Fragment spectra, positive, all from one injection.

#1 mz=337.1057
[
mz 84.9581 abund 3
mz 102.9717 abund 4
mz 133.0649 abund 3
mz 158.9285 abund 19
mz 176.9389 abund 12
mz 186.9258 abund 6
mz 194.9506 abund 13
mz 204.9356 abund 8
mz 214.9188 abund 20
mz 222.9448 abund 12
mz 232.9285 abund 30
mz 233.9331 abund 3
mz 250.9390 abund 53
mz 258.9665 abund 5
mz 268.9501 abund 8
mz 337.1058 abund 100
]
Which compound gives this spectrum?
Composition C18H18NaO5+; not identified further. This scan alone may not settle the call. Some main peaks are unassigned, so the spectrum may be mixed. RT = 357 s

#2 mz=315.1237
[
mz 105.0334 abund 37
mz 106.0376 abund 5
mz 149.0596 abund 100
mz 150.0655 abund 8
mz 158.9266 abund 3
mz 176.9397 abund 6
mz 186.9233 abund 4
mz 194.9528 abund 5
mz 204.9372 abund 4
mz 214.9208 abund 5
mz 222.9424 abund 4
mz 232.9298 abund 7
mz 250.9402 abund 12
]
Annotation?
[M+H]+ of C18H18O5, probably Diethylene glycol dibenzoate, O=C(OCCOCCOC(=O)c1ccccc1)c1ccccc1. This scan alone may not settle the call. RT = 360 s.
Possible structures for C18H18O5 [M+H]+ (probability): 83% Diethylene glycol dibenzoate, O=C(OCCOCCOC(=O)c1ccccc1)c1ccccc1; 17% something else
Peak assignments: m/z 149.0596 C9H9O2+; m/z 105.0334 C7H5O+ benzoyl

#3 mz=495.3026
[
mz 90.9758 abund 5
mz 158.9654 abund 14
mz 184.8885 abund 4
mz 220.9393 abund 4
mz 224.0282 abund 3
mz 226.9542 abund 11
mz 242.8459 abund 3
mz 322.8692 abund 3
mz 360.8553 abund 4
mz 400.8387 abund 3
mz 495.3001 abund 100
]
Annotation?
Composition C29H45NaO3P+; not identified further. Another ion of the same compound would help confirm this. RT = 556 s

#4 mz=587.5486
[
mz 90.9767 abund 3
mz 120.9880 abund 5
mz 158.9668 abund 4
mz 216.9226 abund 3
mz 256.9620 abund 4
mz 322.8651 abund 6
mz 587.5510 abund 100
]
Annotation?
Reads as inorganic or metal-containing ion. RT = 576 s

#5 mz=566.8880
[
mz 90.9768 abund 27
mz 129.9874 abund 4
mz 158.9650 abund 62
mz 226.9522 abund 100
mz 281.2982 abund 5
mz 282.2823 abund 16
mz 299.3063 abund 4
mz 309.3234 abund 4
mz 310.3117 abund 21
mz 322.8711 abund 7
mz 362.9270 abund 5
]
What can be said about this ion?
Reads as inorganic or metal-containing ion. RT = 588 s

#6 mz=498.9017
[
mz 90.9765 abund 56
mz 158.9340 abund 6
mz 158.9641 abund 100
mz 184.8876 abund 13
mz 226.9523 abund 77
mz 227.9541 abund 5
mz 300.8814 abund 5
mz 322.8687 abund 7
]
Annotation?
Reads as salt cluster ion (C7H3O10F6Na6+). RT = 601 s

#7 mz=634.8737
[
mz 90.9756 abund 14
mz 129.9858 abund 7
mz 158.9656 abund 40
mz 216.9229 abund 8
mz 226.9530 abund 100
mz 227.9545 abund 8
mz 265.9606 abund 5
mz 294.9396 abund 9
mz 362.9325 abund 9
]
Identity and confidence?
Reads as inorganic or metal-containing ion. RT = 606 s

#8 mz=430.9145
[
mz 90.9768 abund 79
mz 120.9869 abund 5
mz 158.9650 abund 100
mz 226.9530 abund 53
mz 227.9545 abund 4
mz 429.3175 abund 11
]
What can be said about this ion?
Reads as inorganic or metal-containing ion. RT = 616 s

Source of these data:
Species: Homo sapiens
Mass spectrometer: impact
Method: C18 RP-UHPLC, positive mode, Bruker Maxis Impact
Material: Urine
Clinical group: type 1 diabetes
Title: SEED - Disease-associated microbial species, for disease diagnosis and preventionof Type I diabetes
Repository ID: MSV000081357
